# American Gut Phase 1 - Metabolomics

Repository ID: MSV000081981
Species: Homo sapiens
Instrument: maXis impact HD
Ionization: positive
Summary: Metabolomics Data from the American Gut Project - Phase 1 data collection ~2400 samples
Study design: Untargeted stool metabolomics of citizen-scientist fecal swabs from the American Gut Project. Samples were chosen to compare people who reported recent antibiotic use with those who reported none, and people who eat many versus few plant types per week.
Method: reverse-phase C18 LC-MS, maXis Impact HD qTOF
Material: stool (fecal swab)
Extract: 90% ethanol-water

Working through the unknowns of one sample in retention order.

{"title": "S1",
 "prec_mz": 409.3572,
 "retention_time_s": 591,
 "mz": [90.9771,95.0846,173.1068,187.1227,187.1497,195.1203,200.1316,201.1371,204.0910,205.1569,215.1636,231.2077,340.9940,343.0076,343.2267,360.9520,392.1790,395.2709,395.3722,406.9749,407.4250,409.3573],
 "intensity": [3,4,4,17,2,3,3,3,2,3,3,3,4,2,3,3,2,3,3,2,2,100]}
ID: Best ion formula, uncertain: C28H45N2+.

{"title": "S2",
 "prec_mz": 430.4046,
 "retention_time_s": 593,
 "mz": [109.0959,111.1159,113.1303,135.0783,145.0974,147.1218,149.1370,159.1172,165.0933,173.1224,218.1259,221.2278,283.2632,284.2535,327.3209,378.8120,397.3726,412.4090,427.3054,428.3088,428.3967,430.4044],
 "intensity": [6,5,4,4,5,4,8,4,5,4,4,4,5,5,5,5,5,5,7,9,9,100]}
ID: Best ion formula, uncertain: C29H52NO+. A better scan would help confirm this.

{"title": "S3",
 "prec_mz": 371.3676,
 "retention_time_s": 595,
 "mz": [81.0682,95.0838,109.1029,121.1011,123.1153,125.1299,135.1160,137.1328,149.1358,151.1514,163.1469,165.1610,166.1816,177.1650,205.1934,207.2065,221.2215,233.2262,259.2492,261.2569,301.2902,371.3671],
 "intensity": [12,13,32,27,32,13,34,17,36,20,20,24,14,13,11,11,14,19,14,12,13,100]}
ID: The ion is C27H47+. A better scan would help confirm this.

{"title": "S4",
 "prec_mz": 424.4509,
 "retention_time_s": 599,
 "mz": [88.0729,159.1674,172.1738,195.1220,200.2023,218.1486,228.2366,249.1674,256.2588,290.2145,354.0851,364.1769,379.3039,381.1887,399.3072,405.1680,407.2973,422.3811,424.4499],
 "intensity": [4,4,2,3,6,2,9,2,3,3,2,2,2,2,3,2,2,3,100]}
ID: Best ion formula, uncertain: C28H58NO+. A better scan would help confirm this.

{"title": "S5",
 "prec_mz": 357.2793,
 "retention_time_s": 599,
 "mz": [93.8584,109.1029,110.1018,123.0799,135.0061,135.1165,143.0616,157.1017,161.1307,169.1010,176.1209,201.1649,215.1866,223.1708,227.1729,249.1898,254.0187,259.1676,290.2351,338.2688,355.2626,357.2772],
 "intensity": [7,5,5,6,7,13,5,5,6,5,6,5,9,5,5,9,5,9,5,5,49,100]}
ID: The ion is C24H37O2+. A better scan would help confirm this.

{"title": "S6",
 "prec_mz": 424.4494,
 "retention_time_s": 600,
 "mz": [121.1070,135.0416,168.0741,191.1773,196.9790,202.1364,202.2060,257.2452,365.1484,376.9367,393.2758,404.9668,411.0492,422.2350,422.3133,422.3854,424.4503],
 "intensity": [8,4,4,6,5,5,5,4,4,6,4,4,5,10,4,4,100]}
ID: Best ion formula, uncertain: C28H58NO+. A better scan would help confirm this.

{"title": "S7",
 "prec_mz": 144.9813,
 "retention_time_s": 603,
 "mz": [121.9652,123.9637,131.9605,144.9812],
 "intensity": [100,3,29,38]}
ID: Likely inorganic or metal-containing ion. Confidence 0.80.

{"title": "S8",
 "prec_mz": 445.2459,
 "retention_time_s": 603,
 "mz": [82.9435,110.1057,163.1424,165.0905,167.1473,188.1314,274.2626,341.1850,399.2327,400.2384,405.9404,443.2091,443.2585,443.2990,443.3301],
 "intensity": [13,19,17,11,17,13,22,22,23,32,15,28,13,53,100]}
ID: Low-mass fragments fit 165.0905 C10H13O2+, 163.1424 C7H19N2O2+. Formula: undetermined. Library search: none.

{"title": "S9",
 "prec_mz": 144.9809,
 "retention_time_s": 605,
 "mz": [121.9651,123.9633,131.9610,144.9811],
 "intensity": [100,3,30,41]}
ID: Likely inorganic or metal-containing ion. Confidence 0.80.

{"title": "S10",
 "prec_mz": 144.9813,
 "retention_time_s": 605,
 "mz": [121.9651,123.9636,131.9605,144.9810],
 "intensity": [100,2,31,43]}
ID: Likely inorganic or metal-containing ion. Confidence 0.80.

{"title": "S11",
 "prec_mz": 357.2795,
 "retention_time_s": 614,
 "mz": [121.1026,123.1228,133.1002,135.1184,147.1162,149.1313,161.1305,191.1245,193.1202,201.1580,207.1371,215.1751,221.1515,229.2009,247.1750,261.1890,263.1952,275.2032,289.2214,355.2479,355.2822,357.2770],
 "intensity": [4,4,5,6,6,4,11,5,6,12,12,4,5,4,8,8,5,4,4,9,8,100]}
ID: The ion is C24H37O2+. A better scan would help confirm this.

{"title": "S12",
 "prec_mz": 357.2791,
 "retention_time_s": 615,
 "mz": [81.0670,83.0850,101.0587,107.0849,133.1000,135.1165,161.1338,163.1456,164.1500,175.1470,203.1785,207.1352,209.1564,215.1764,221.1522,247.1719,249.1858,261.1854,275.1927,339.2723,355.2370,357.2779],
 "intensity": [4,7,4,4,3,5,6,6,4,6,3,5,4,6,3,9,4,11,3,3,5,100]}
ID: The ion is C24H37O2+.

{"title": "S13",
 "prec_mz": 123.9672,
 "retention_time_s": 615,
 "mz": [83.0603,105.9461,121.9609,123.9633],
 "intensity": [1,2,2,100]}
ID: Likely inorganic or metal-containing ion. A better scan would help confirm this. Confidence 0.74.

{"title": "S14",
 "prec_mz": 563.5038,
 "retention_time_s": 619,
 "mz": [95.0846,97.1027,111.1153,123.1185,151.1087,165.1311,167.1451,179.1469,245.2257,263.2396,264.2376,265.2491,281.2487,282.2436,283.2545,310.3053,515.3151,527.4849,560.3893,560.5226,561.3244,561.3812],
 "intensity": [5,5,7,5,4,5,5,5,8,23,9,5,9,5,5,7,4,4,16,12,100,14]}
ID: The ion is C36H67O4+. A better scan would help confirm this. Much of the strong signal is not assigned to this ion.

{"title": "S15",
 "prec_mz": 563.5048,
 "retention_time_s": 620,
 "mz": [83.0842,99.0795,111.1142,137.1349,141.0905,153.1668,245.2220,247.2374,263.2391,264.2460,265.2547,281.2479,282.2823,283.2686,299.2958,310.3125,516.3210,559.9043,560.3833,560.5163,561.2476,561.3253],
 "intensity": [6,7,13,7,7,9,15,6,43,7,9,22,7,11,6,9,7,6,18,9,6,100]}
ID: The ion is C36H67O4+. A better scan would help confirm this. Much of the strong signal is not assigned to this ion.
